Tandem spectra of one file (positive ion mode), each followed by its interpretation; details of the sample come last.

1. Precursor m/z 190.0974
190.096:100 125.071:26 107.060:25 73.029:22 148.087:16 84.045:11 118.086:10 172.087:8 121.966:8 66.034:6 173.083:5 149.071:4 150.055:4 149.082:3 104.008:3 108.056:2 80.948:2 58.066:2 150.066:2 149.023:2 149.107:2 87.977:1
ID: Precursor loses H2O to 172.087, C2H2O to 148.087. Small ions: 107.060 C6H7N2+, 84.045 C4H6NO+, 66.034 C4H4N+, 58.066 C3H8N+. Often a marker: 84.045 (glutamate or glutamine fragment); isomers are possible. Eluted at 5.7 min.

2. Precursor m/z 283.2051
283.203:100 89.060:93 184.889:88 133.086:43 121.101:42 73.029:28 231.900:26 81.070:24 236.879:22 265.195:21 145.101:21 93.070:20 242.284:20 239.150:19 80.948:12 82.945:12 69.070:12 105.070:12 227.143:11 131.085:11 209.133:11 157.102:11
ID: Precursor loses H2O to 265.195, C4H8 to 227.143. Small ions: 157.102 C12H13+, 145.101 C11H13+, 131.085 C10H11+, 121.101 C9H13+, 105.070 C8H9+, 93.070 C7H9+, 81.070 C6H9+, 73.029 C3H5O2+, 69.070 C5H9+. Eluted at 5.7 min.

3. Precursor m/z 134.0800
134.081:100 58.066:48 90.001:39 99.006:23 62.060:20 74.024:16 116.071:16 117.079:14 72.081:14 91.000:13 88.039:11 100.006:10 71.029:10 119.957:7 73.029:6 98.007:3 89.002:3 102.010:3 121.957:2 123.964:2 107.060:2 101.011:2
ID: Precursor loses H2O to 116.071, C2H6O to 88.039. Small ions: 116.071 C5H10NO2+, 88.039 C3H6NO2+, 74.024 C2H4NO2+, 73.029 C3H5O2+, 72.081 C4H10N+, 62.060 C2H8NO+, 58.066 C3H8N+. Eluted at 5.7 min.

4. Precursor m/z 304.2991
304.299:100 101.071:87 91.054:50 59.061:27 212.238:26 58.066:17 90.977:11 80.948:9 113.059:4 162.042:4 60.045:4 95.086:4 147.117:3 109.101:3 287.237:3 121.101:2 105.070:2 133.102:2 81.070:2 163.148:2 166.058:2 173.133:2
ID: The ion is C21H38N+. Eluted at 5.7 min.

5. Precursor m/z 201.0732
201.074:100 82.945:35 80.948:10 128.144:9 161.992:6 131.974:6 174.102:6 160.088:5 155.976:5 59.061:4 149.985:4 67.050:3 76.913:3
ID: Likely inorganic or metal-containing ion. This scan alone may not settle the call. Eluted at 5.7 min.

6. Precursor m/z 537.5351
282.278:100[C18H36NO+] 281.295:33[C18H37N2+] 299.305:22[C18H39N2O+] 283.282:10 537.537:5[precursor]
ID: [M+H]+ of C34H68N2O2; a weak lead is N-[2-(hexadecanoylamino)ethyl]hexadecanamide, CCCCCCCCCCCCCCCC(=O)NCCNC(=O)CCCCCCCCCCCCCCC or something close to it. Class: Fatty Acyls. Eluted at 5.7 min.
Structure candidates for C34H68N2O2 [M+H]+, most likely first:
  N-[2-(hexadecanoylamino)ethyl]hexadecanamide, CCCCCCCCCCCCCCCC(=O)NCCNC(=O)CCCCCCCCCCCCCCC, p=0.68
  other, p=0.32

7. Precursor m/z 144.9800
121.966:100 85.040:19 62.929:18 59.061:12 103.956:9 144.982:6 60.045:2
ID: Likely inorganic or metal-containing ion. This scan alone may not settle the call. Eluted at 5.8 min.

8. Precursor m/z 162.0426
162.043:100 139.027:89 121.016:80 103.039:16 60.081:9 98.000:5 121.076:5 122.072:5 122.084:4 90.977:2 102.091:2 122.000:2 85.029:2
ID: Likely calcium adduct ion: CaC2H10N4O2+. Eluted at 5.8 min.

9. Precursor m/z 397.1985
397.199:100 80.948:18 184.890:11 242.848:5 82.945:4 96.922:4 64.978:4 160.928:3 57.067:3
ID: Ion formula probably C22H30NaO5+. This ion alone may not settle the call. Eluted at 5.8 min.

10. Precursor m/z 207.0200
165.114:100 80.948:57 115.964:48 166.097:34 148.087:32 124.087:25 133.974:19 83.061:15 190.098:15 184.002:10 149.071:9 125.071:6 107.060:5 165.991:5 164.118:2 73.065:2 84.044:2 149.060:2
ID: No annotation. Eluted at 5.8 min.

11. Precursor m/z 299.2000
257.266:100 107.086:24[C8H11+ (C12H16O2 lost)] 89.060:21 81.070:17[C6H9+] 87.044:17[C4H7O2+] 95.086:16[C7H11+] 119.086:16[C9H11+ (C11H16O2 lost)] 299.200:15[precursor] 105.070:15[C8H9+ (C12H18O2 lost)] 258.270:14 184.889:13 80.948:13 283.175:13 69.070:12[C5H9+] 133.101:12[C10H13+ (C10H14O2 lost)] 93.070:11[C7H9+] 145.101:11[C11H13+ (C9H14O2 lost)] 133.086:10 109.101:10[C8H13+ (C12H14O2 lost)] 79.054:10[C6H7+] 91.054:9[C7H7+] 256.263:9
ID: The ion is C20H27O2+. Possibly formed in the source. Eluted at 5.8 min.

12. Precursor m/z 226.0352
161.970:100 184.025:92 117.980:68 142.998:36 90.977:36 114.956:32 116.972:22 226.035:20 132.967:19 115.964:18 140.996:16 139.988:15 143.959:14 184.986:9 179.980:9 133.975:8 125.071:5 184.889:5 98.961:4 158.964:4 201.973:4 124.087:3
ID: Likely inorganic or metal-containing ion. This scan alone may not settle the call. Eluted at 5.9 min.

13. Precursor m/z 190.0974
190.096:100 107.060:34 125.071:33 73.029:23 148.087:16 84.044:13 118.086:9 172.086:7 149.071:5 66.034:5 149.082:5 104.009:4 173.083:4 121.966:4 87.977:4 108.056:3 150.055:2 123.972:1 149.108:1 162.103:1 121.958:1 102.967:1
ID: Precursor loses H2O to 172.086, C2H2O to 148.087. Small ions: 148.087 C8H10N3+, 107.060 C6H7N2+, 84.044 C4H6NO+, 66.034 C4H4N+. Often a marker: 84.044 (glutamate or glutamine fragment); isomers are possible. Eluted at 5.9 min.

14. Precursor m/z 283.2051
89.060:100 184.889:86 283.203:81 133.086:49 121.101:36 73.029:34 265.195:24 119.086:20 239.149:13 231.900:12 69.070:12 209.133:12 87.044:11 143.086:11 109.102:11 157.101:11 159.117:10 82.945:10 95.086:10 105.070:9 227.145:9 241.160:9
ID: Precursor loses H2O to 265.195. Small ions: 159.117 C12H15+, 157.101 C12H13+, 143.086 C11H11+, 121.101 C9H13+, 119.086 C9H11+, 109.102 C8H13+, 105.070 C8H9+, 95.086 C7H11+, 73.029 C3H5O2+, 69.070 C5H9+. Eluted at 5.9 min.

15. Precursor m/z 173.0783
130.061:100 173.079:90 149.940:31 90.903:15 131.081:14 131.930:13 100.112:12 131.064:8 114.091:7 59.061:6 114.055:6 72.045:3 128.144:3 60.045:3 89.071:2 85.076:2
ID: Small ions: 131.081 C5H11N2O2+, 114.055 C5H8NO2+. Eluted at 5.9 min.

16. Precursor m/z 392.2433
149.023:100[C8H5O3+] 89.060:49 173.096:45[C12H13O+] 73.029:37[C3H5O2+] 297.186:33[C20H25O2+ (C2H9NO3 lost)] 145.102:33[C11H13+] 57.071:29[C4H9+] 151.097:24[C6H15O4+] 71.086:23[C5H11+] 80.948:11 150.027:10 143.086:9[C11H11+] 157.101:8[C12H13+] 315.197:7[C20H27O3+ (C2H7NO2 lost)] 197.132:7[C15H17+ (C7H17NO5 lost)] 95.086:7[C7H11+] 133.086:7 82.945:6 85.101:6[C6H13+] 133.103:6 171.117:5[C13H15+] 133.065:5[C9H9O+]
ID: Ion C22H34NO5+, likely [M+NH4]+ of C22H30O5; structure open. Eluted at 5.9 min.

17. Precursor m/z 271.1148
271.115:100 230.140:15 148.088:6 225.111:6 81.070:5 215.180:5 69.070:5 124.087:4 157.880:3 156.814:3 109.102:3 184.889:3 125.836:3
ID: Likely inorganic or metal-containing ion. This scan alone may not settle the call. Eluted at 5.9 min.

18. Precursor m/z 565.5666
282.278:100[C18H36NO+] 310.309:86[C20H40NO+] 309.326:35[C20H41N2+] 311.295:29[C20H39O2+] 299.305:25[C18H39N2O+] 281.294:22[C18H37N2+] 327.337:20[C20H43N2O+] 283.280:6 497.738:6 278.117:6 82.114:5
ID: Likely N-[2-(hexadecanoylamino)ethyl]octadecanamide, CCCCCCCCCCCCCCCCCC(=O)NCCNC(=O)CCCCCCCCCCCCCCC or a close isomer (C36H72N2O2, [M+H]+). Class: Fatty Acyls. Eluted at 6.0 min.
Structure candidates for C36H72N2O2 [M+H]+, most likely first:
  N-[2-(hexadecanoylamino)ethyl]octadecanamide, CCCCCCCCCCCCCCCCCC(=O)NCCNC(=O)CCCCCCCCCCCCCCC, p=0.73
  other, p=0.27

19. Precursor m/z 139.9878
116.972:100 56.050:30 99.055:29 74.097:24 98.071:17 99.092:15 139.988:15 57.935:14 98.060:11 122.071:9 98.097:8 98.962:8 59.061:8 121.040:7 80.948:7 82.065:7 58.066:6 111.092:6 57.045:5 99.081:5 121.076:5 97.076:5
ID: Likely nickel adduct ion: NiC4H6N2+. Eluted at 6.0 min.

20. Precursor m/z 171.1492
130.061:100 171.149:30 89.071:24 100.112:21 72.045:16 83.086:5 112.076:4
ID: Ion C9H19N2O+, likely [M+H]+ of C9H18N2O; structure open. Some main peaks are unassigned, so the spectrum may be mixed. Eluted at 6.1 min.

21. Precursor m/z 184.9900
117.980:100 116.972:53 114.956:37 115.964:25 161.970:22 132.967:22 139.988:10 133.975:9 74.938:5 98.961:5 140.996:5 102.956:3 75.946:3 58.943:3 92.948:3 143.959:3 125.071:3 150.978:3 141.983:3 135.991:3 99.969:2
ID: Likely inorganic or metal-containing ion. Eluted at 6.1 min.

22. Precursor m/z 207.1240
165.114:100[C8H13N4+ (C2H2O lost)] 207.125:29[precursor] 166.098:24[C8H12N3O+ (C2H3N lost)] 124.087:22[C6H10N3+ (C4H5NO lost)] 148.087:19[C8H10N3+ (C2H5NO lost)] 149.071:18[C8H9N2O+ (C2H6N2 lost)] 83.060:17[C4H7N2+ (C6H8N2O lost)] 115.964:15 133.975:6 84.045:6[C4H6NO+ (C6H9N3 lost)] 73.065:5[C4H9O+ (C6H6N4 lost)] 190.098:5[C10H12N3O+ (NH3 lost)]
ID: Ion C10H15N4O+, likely [M+H]+ of C10H14N4O; structure open. Eluted at 6.1 min.

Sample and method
Source given for the study: environmental samples
MS platform: Q Exactive
Preparation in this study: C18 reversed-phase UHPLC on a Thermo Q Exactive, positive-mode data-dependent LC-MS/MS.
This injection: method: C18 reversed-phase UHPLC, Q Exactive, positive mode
Title: EMP 500 Metabolomics
Keywords: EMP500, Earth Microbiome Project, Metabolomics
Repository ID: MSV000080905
